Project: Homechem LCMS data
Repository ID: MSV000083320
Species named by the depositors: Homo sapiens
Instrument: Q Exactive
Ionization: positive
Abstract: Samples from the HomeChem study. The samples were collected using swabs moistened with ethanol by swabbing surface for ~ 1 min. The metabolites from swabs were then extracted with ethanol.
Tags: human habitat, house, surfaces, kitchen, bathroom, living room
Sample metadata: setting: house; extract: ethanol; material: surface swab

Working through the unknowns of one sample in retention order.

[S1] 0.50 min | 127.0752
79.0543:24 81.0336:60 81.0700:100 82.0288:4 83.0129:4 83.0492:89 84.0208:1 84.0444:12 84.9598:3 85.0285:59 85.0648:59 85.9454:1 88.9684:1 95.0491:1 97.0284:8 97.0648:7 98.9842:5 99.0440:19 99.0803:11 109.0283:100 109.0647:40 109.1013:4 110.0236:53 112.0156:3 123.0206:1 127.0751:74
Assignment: C7H11O2+; most likely C7H10O2 as [M+H]+. No structure assigned. Estimated probability 0.78.
Peak assignments: 79.0543 C6H7+ (loss of CH4O2); 81.0336 C5H5O+ (loss of C2H6O); 81.0700 C6H9+ (loss of CH2O2); 83.0129 C4H3O2+ (loss of C3H8); 83.0492 C5H7O+ (loss of C2H4O); 85.0285 C4H5O2+ (loss of C3H6); 85.0648 C5H9O+ (loss of C2H2O); 97.0284 C5H5O2+ (loss of C2H6); 97.0648 C6H9O+ (loss of CH2O); 99.0440 C5H7O2+ (loss of C2H4); 99.0803 C6H11O+ (loss of CO); 109.0647 C7H9O+ (loss of H2O); 127.0751 C7H11O2+ (precursor)
Candidates for C7H10O2 [M+H]+, with the chance of each: 2-oxohept-3-enal, CCCC=CC(=O)C=O: 0.09; 5-propylfuran-3-one, CCCC1=CC(=O)CO1: 0.06; 2-propylbut-2-enedial, CCCC(C=O)=CC=O: 0.04; 4-oxohept-2-enal, CCCC(=O)C=CC=O: 0.04; other: 0.77

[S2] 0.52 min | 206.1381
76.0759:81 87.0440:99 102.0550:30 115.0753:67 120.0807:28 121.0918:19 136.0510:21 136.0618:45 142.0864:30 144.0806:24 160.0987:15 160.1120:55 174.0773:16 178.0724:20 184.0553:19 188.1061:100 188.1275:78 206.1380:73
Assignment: Best ion formula, uncertain: C9H20NO4+. Estimated probability 0.72.
Peak assignments: 76.0759 C3H10NO+ (loss of C6H10O3); 87.0440 C4H7O2+ (loss of C5H13NO2); 102.0550 C4H8NO2+ (loss of C5H12O2); 115.0753 C6H11O2+ (loss of C3H9NO2); 120.0807 C8H10N+ (loss of CH10O4); 142.0864 C7H12NO2+ (loss of C2H8O2); 188.1275 C9H18NO3+ (loss of H2O); 206.1380 C9H20NO4+ (precursor)

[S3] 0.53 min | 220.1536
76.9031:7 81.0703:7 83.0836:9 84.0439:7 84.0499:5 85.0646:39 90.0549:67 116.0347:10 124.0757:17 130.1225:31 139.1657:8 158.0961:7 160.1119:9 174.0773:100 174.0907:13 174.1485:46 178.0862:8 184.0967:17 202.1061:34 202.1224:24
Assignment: C10H22NO4+; most likely C10H21NO4 as [M+H]+. No structure assigned. Estimated probability 0.72.
Peak assignments: 81.0703 C6H9+ (loss of C4H13NO4); 84.0439 C4H6NO+ (loss of C6H16O3); 85.0646 C5H9O+ (loss of C5H13NO3); 90.0549 C3H8NO2+ (loss of C7H14O2); 116.0347 C4H6NO3+ (loss of C6H16O); 124.0757 C7H10NO+ (loss of C3H12O3); 130.1225 C7H16NO+ (loss of C3H6O3); 174.1485 C9H20NO2+ (loss of CH2O2)

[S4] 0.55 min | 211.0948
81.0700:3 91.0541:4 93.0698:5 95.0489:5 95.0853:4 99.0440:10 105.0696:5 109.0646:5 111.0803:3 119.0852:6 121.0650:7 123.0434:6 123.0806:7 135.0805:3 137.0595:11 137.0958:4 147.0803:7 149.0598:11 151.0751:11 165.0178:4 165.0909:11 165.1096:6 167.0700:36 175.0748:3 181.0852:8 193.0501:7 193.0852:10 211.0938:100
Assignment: Best ion formula, uncertain: C9H16NaO4+. A better scan would help confirm this.

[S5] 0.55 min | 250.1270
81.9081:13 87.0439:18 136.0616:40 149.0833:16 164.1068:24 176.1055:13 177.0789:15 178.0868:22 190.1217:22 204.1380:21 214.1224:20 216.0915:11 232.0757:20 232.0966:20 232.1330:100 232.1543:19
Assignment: Best ion formula, uncertain: C10H20NO6+. A better scan would help confirm this.

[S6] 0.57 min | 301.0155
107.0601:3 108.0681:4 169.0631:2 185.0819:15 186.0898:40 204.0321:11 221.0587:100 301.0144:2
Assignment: Mass differences fit SO3 to 221.0587. Formula candidates: C10H10ClN4O3S+ 0.28.

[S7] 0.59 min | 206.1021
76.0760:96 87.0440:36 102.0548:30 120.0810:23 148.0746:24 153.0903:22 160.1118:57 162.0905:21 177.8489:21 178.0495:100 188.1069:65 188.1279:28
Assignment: Composition C8H16NO5+; not identified further. A better scan would help confirm this.

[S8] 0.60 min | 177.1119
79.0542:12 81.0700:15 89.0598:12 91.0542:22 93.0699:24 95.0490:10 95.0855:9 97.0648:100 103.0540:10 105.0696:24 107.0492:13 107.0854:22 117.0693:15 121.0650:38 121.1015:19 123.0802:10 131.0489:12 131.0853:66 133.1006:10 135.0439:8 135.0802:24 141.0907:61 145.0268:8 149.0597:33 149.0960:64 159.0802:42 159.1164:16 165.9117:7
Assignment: C8H17O4+; most likely C8H16O4 as [M+H]+. No structure assigned.

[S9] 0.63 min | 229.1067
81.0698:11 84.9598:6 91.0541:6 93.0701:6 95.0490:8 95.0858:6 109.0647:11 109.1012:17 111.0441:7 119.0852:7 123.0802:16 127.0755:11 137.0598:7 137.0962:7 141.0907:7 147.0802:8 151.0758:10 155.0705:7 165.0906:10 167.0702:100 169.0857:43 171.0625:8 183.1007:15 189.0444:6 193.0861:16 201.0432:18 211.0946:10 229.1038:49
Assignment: C11H17O5+; most likely C11H16O5 as [M+H]+. No structure assigned. A better scan would help confirm this. Estimated probability 0.79.
Peak assignments: 81.0698 C6H9+ (loss of C5H8O5); 91.0541 C7H7+ (loss of C4H10O5); 93.0701 C7H9+ (loss of C4H8O5); 95.0490 C6H7O+ (loss of C5H10O4); 95.0858 C7H11+ (loss of C4H6O5); 109.0647 C7H9O+ (loss of C4H8O4); 109.1012 C8H13+ (loss of C3H4O5); 111.0441 C6H7O2+ (loss of C5H10O3); 119.0852 C9H11+ (loss of C2H6O5); 127.0755 C7H11O2+ (loss of C4H6O3); 137.0598 C8H9O2+ (loss of C3H8O3); 137.0962 C9H13O+ (loss of C2H4O4); 141.0907 C8H13O2+ (loss of C3H4O3); 147.0802 C10H11O+ (loss of CH6O4); 151.0758 C9H11O2+ (loss of C2H6O3); 155.0705 C8H11O3+ (loss of C3H6O2); 165.0906 C10H13O2+ (loss of CH2O2 + H2O); 167.0702 C9H11O3+ (loss of C2H6O2); 169.0857 C9H13O3+ (loss of C2H4O2); 183.1007 C10H15O3+ (loss of CH2O2); 193.0861 C11H13O3+ (loss of 2 H2O)

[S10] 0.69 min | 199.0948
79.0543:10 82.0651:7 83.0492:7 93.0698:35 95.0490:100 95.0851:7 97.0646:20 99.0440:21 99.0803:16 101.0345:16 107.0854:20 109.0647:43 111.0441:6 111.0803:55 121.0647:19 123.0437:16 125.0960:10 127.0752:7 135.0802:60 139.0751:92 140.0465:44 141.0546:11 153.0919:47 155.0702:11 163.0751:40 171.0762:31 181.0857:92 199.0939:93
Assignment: By mass alone: 171.0762 C7H11N2O3+, 155.0702 C8H11O3+, 141.0546 C7H9O3+, 121.0647 C8H9O+, 111.0803 C7H11O+, 111.0441 C6H7O2+, 109.0647 C7H9O+, 107.0854 C8H11+, 99.0440 C5H7O2+, 95.0851 C7H11+, 93.0698 C7H9+, 83.0492 C5H7O+, 82.0651 C5H8N+, 79.0543 C6H7+.

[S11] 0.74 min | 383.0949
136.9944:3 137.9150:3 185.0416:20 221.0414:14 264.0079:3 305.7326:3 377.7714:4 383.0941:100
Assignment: Best ion formula, uncertain: C15H20NaO10+. Estimated probability 0.77.
Peak assignments: 185.0416 C6H10NaO5+ (loss of C9H10O5); 221.0414 C9H10NaO5+ (loss of C6H10O5); 383.0941 C15H20NaO10+ (precursor)
Candidates for C15H20O10 [M+Na]+, with the chance of each: COc1cc(C(=O)OC2OC(CO)C(O)C(O)C2O)cc(O)c1OC: 0.07; Benzoic acid + 1O, 2MeO, O-Hex, COc1cc(C(=O)OC2OC(CO)C(O)C(O)C2O)cc(OC)c1O: 0.06; Glucosyringic acid, COc1cc(C(=O)O)cc(OC)c1OC1OC(CO)C(O)C(O)C1O: 0.05; COc1cc(C(=O)O)c(OC)cc1OC1OC(CO)C(O)C(O)C1O (in silico): 0.05; other: 0.77

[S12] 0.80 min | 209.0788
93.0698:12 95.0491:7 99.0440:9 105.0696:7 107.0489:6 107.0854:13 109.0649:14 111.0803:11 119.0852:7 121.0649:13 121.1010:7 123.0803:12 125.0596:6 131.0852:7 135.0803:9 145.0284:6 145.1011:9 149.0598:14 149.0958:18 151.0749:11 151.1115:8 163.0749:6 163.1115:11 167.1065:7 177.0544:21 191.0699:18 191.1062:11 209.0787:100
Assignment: C9H14NaO4+; most likely C9H14O4 as [M+Na]+. No structure assigned. This ion alone may not settle the call. Estimated probability 0.83.
Peak assignments: 93.0698 C7H9+ (loss of C2H5NaO4); 95.0491 C6H7O+ (loss of C3H7NaO3); 99.0440 C5H7O2+ (loss of C4H7NaO2); 105.0696 C8H9+ (loss of CH5NaO4); 107.0489 C7H7O+ (loss of C2H7NaO3); 107.0854 C8H11+ (loss of CH3NaO4); 109.0649 C7H9O+ (loss of C2H5NaO3); 111.0803 C7H11O+ (loss of C2H3NaO3); 121.0649 C8H9O+ (loss of CH5NaO3); 125.0596 C7H9O2+ (loss of C2H5NaO2); 149.0598 C9H9O2+ (loss of H5NaO2); 151.0749 C9H11O2+ (loss of H3NaO2); 209.0787 C9H14NaO4+ (precursor)

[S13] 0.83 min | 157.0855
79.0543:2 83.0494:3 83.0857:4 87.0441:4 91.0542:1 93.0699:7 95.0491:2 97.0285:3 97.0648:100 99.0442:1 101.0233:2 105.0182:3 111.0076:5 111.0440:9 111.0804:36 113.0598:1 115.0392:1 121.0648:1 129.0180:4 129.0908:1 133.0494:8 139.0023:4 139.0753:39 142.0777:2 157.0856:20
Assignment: Composition C8H13O3+; not identified further. A better scan would help confirm this. Estimated probability 0.98.
Peak assignments: 93.0699 C7H9+ (loss of CH2O2 + H2O); 97.0648 C6H9O+ (loss of C2H4O2); 111.0440 C6H7O2+ (loss of C2H6O); 111.0804 C7H11O+ (loss of CH2O2); 139.0753 C8H11O2+ (loss of H2O); 157.0856 C8H13O3+ (precursor)

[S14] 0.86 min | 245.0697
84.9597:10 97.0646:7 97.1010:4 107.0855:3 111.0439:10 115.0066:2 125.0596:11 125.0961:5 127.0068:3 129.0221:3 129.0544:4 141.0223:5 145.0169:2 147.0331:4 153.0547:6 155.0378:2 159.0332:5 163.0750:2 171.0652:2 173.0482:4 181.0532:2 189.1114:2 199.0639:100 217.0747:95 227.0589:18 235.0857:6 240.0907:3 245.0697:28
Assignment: Likely metal adduct ion. Estimated probability 0.85.

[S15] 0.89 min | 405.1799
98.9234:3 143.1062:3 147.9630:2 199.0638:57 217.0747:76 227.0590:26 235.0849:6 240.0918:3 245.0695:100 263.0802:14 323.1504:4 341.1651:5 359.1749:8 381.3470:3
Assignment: Formula candidates: C16H29N4O6S+ 0.33; C15H35O8P2+ 0.10.
